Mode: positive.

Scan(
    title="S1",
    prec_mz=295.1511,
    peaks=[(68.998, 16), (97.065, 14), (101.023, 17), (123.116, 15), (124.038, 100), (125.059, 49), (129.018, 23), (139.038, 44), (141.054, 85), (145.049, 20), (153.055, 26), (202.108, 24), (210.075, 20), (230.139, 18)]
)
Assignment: Fragments with one fitting formula: 141.054 C7H9O3+, 129.018 C5H5O4+, 123.116 C9H15+, 101.023 C4H5O3+, 97.065 C6H9O+. No formula scored well. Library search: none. tR 13 s.

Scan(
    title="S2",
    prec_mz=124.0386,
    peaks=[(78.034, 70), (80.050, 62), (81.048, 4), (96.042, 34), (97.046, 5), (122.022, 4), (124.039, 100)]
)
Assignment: Likely nicotinic acid, O=C(O)c1cccnc1 (C6H5NO2, [M+H]+). Estimated probability 0.89. tR 18 s.
Candidates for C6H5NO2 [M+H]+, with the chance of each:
nicotinic acid, O=C(O)c1cccnc1 89%
something else 11%
Annotated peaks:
78.034 C5H4N+ loss of CH2O2
80.050 C5H6N+ loss of CO2
124.039 C6H6NO2+ precursor

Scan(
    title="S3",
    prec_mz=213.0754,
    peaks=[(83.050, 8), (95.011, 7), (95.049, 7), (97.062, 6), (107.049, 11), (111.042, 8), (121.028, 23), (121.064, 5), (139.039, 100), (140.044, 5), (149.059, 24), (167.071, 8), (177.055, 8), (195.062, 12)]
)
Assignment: C10H13O5+; most likely C10H12O5 as [M+H]+. No structure assigned. Estimated probability 0.71. tR 137 s.
Annotated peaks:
95.049 C6H7O+ loss of C4H6O4
107.049 C7H7O+ loss of C3H6O4
121.028 C7H5O2+ loss of C3H8O3
121.064 C8H9O+ loss of C2H4O4
139.039 C7H7O3+ loss of C3H6O2
149.059 C9H9O2+ loss of CH2O2 + H2O

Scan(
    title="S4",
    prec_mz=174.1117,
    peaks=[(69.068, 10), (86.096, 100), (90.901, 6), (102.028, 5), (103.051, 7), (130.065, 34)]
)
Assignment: C8H16NO3+; most likely C8H15NO3 as [M+H]+. No structure assigned. Class: Carboxylic acids and derivatives. Estimated probability 0.71. tR 145 s.
Candidates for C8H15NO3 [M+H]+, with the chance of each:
N-Acetyl-allo-isoleucine, CCC(C)C(NC(C)=O)C(=O)O 33%
something else 67%
Annotated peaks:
86.096 C5H12N+ loss of C3H4O3

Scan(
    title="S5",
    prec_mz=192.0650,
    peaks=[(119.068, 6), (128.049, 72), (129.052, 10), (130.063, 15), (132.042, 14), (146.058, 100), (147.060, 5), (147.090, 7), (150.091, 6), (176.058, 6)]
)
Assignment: Ion formula C10H10NO3+; adduct and structure open. A better scan would help confirm this. tR 150 s.

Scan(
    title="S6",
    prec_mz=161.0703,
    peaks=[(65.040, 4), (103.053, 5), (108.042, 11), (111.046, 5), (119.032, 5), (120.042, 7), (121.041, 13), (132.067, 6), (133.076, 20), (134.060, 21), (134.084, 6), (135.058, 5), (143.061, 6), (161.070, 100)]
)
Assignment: Ion formula probably C9H9N2O+. A better scan would help confirm this. tR 157 s.

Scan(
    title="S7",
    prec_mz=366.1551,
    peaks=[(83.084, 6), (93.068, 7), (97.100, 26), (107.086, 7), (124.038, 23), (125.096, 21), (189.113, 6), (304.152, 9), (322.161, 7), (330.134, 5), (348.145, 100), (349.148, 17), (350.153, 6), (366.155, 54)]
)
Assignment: Fragments with one fitting formula: 125.096 C8H13O+, 97.100 C7H13+, 83.084 C6H11+. No formula scored well. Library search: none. tR 159 s.

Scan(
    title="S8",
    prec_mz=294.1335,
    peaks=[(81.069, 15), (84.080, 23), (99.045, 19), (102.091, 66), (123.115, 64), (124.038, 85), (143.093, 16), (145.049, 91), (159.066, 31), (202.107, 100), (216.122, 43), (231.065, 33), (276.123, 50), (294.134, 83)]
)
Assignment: Ion formula probably C15H20NO5+. Estimated probability 0.60. tR 161 s.
Annotated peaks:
81.069 C6H9+
84.080 C5H10N+
102.091 C5H12NO+ loss of C10H8O4
124.038 C6H6NO2+ loss of C9H14O3
145.049 C6H9O4+ loss of C9H11NO
202.107 C9H16NO4+ loss of C6H4O
231.065 C13H11O4+ loss of C2H9NO
276.123 C15H18NO4+ loss of H2O
294.134 C15H20NO5+ precursor

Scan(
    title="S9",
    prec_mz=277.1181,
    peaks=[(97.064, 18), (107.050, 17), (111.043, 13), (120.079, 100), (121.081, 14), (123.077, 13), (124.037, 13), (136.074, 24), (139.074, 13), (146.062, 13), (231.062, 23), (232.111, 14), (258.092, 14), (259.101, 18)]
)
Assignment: Fragments with one fitting formula: 97.064 C6H9O+. No formula scored well. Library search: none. tR 162 s.

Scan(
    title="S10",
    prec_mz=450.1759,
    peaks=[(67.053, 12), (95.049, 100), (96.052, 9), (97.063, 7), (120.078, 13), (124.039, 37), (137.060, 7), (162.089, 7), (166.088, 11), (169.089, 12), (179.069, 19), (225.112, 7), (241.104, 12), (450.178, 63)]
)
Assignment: Fragments with one fitting formula: 124.039 C6H6NO2+, 95.049 C6H7O+, 67.053 C5H7+. No formula scored well. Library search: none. tR 164 s.

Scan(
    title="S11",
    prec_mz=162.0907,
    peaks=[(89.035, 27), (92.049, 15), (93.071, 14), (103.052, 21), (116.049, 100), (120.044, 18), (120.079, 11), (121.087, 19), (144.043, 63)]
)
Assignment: Ion formula probably C10H12NO+. tR 165 s.

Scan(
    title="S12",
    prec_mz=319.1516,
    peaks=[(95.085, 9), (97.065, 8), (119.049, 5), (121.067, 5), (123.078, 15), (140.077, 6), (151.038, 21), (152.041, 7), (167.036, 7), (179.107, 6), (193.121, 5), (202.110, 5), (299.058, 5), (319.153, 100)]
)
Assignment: Fragments with one fitting formula: 97.065 C6H9O+, 95.085 C7H11+. No formula scored well. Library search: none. tR 170 s.

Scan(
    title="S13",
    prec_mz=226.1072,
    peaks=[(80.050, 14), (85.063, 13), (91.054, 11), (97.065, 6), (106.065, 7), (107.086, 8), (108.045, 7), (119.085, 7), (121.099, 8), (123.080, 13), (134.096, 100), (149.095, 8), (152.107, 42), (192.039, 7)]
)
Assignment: C11H16NO4+; most likely C11H15NO4 as [M+H]+. No structure assigned. Estimated probability 0.90. tR 174 s.
Annotated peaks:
80.050 C5H6N+ loss of C6H10O4
91.054 C7H7+ loss of C4H9NO4
97.065 C6H9O+ loss of C5H7NO3
106.065 C7H8N+ loss of C4H8O4
108.045 C6H6NO+ loss of C5H10O3
119.085 C9H11+ loss of C2H5NO4
134.096 C9H12N+ loss of C2H4O4
149.095 C10H13O+ loss of CH3NO3
152.107 C9H14NO+ loss of C2H2O3

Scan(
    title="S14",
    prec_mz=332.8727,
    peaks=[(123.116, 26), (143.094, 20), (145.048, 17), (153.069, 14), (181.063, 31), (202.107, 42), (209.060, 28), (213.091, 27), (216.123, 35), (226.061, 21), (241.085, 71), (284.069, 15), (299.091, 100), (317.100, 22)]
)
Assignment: Fragments with one fitting formula: 123.116 C9H15+. No formula scored well. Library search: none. tR 175 s.

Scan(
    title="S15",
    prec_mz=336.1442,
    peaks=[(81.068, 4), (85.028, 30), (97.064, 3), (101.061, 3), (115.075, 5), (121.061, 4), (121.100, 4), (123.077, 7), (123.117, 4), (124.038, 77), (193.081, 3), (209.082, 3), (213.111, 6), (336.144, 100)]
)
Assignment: C17H22NO6+; most likely C17H21NO6 as [M+H]+. No structure assigned. A better scan would help confirm this. Estimated probability 0.80. tR 184 s.
Annotated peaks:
85.028 C4H5O2+
115.075 C6H11O2+
121.100 C9H13+
123.117 C9H15+
124.038 C6H6NO2+
213.111 C11H17O4+ loss of C6H5NO2
336.144 C17H22NO6+ precursor

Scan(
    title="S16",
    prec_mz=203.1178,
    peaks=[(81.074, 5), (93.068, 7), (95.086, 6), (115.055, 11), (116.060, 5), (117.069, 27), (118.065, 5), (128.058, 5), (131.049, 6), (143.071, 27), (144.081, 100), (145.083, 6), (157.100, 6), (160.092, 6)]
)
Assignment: Ion formula probably C12H15N2O+. Possibly formed in the source. Estimated probability 0.58. tR 188 s.
Annotated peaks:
117.069 C9H9+ loss of C3H6N2O
118.065 C8H8N+ loss of C4H7NO
131.049 C9H7O+ loss of C3H8N2
143.071 C10H9N+•
144.081 C10H10N+ loss of C2H5NO

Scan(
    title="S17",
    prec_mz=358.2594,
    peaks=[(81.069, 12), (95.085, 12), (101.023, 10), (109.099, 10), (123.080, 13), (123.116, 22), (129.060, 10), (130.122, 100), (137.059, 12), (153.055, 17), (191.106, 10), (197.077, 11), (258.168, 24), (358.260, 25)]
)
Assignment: C19H36NO5+; most likely C19H35NO5 as [M+H]+. No structure assigned. A better scan would help confirm this. Estimated probability 0.75. tR 188 s.
Annotated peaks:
81.069 C6H9+
95.085 C7H11+
101.023 C4H5O3+
123.116 C9H15+
130.122 C7H16NO+
137.059 C8H9O2+
191.106 C12H15O2+ loss of C7H21NO3
258.168 C13H24NO4+ loss of C6H12O
358.260 C19H36NO5+ precursor

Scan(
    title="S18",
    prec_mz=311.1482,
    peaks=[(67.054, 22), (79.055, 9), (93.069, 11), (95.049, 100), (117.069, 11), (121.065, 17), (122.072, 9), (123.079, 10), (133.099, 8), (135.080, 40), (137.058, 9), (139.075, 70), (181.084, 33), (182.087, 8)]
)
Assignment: C16H23O6+; most likely C16H22O6 as [M+H]+. No structure assigned. Estimated probability 0.84. tR 197 s.
Annotated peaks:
67.054 C5H7+
79.055 C6H7+
93.069 C7H9+
95.049 C6H7O+
117.069 C9H9+ loss of C7H14O6
135.080 C9H11O+ loss of C7H12O5
137.058 C8H9O2+ loss of C8H14O4
139.075 C8H11O2+ loss of C8H12O4
181.084 C10H13O3+ loss of C6H10O3

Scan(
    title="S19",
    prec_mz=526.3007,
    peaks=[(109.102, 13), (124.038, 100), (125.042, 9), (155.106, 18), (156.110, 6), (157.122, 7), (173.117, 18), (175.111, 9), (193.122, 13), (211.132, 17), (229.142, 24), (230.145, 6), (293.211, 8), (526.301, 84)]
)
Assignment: Fragments with one fitting formula: 173.117 C9H17O3+, 157.122 C9H17O2+, 155.106 C9H15O2+. No formula scored well. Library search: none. tR 203 s.

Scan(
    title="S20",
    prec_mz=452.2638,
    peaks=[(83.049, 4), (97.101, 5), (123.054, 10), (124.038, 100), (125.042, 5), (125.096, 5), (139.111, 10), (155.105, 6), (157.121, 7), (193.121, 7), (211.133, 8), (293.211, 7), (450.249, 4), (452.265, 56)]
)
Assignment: Fragments with one fitting formula: 139.111 C9H15O+, 125.096 C8H13O+, 97.101 C7H13+. No formula scored well. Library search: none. tR 206 s.

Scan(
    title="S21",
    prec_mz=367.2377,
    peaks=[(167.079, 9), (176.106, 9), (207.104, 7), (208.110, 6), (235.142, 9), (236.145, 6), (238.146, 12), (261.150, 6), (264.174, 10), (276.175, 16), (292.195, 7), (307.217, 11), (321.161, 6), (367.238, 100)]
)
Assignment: Likely Fumigaclavine C, C=CC(C)(C)c1[nH]c2cccc3c2c1CC1C3C(OC(C)=O)C(C)CN1C (C23H30N2O2, [M+H]+). tR 208 s.

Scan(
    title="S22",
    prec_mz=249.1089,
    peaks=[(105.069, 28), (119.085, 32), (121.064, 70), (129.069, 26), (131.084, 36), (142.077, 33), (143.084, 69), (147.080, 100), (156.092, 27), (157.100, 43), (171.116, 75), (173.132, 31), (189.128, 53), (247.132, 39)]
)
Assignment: Ion formula probably C12H18NaO4+. This ion alone may not settle the call. Estimated probability 0.71. tR 210 s.
Annotated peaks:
105.069 C8H9+ loss of C4H9NaO4
119.085 C9H11+ loss of C3H7NaO4
121.064 C8H9O+ loss of C4H9NaO3
129.069 C10H9+ loss of C2H9NaO4
131.084 C10H11+ loss of C2H7NaO4
142.077 C11H10+•
143.084 C11H11+ loss of CH7NaO4
147.080 C10H11O+ loss of C2H7NaO3
157.100 C12H13+ loss of H5NaO4

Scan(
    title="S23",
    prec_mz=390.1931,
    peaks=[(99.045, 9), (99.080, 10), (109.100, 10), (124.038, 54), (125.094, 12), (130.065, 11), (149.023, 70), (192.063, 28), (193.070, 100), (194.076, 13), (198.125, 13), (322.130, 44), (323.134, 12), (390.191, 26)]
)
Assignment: Ion formula probably C22H24N5O2+. tR 212 s.

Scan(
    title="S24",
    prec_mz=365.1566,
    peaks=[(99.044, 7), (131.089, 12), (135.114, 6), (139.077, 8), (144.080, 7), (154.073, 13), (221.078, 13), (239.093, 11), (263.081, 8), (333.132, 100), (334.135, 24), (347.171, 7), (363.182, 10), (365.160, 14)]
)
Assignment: Fragments with one fitting formula: 144.080 C10H10N+, 99.044 C5H7O2+. No formula scored well. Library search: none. tR 213 s.

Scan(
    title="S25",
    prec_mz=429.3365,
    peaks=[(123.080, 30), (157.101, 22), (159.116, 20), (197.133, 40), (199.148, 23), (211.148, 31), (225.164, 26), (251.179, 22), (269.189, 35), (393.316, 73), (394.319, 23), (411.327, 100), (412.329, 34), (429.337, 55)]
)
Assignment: Ion formula C28H45O3+; adduct and structure open. Estimated probability 0.99. tR 219 s.
Annotated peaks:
157.101 C12H13+
159.116 C12H15+
197.133 C15H17+
199.148 C15H19+
211.148 C16H19+
225.164 C17H21+
269.189 C19H25O+ loss of C9H20O2
429.337 C28H45O3+ precursor

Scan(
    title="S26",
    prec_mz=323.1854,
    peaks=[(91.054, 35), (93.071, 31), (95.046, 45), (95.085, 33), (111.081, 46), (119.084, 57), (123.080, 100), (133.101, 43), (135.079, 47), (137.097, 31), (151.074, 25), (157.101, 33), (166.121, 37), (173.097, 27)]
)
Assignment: Ion formula probably C18H27O5+. tR 223 s.

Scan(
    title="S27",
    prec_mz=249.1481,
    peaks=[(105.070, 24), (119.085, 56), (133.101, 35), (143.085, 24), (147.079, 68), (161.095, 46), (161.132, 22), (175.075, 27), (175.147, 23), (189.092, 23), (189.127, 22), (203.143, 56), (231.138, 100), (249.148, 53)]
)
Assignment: C15H21O3+; most likely C15H20O3 as [M+H]+. No structure assigned. Estimated probability 0.75. tR 228 s.
Annotated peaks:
105.070 C8H9+ loss of C7H12O3
119.085 C9H11+ loss of C6H10O3
133.101 C10H13+ loss of C5H8O3
143.085 C11H11+ loss of C4H10O3
147.079 C10H11O+ loss of C5H10O2
161.095 C11H13O+ loss of C4H8O2
161.132 C12H17+ loss of C3H4O3
175.075 C11H11O2+ loss of C4H10O
175.147 C13H19+ loss of C2H2O3
189.127 C13H17O+ loss of C2H4O2
203.143 C14H19O+ loss of CH2O2
249.148 C15H21O3+ precursor

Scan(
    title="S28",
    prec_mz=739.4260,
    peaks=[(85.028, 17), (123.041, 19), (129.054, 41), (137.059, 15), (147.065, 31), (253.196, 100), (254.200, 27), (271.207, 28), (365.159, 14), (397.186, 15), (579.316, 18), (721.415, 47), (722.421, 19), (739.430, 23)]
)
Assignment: Ion formula C39H63O13+; adduct and structure open. Class: Steroids and steroid derivatives. Estimated probability 0.94. tR 228 s.
Candidates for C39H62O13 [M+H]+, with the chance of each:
CC1OC(OC2C(OC3CCC4(C)C(=CCC5C4CCC4(C)C5CC5OC6(CCC(CO)CO6)C(C)C54)C3)OC(CO)C(O)C2O)C(O)C(O)C1O 6%
CC1OC(OC2C(OC3CCC4(C)C(=CCC5C4CCC4(C)C5CC5OC6(CCC(C)(CO)O6)C(C)C54)C3)OC(CO)C(O)C2O)C(O)C(O)C1O 5%
something else 89%
Annotated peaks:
85.028 C4H5O2+
129.054 C6H9O3+
137.059 C8H9O2+
147.065 C6H11O4+
365.159 C19H25O7+
397.186 C20H29O8+
579.316 C31H47O10+ loss of C8H16O3
721.415 C39H61O12+ loss of H2O
739.430 C39H63O13+ precursor

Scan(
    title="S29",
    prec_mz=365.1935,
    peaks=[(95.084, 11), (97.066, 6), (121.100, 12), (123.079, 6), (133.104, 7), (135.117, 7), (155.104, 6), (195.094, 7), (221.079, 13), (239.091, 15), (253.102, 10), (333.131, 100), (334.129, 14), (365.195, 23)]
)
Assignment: Ion formula probably C18H30NaO6+. A better scan would help confirm this. tR 229 s.

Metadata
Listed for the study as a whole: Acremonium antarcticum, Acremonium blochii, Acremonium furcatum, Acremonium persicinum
Acquired on: impact HD
Preparation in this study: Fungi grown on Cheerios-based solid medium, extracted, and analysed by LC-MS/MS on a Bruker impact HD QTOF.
Medium: Cheerios-based medium
Material: fungal culture extract
Study: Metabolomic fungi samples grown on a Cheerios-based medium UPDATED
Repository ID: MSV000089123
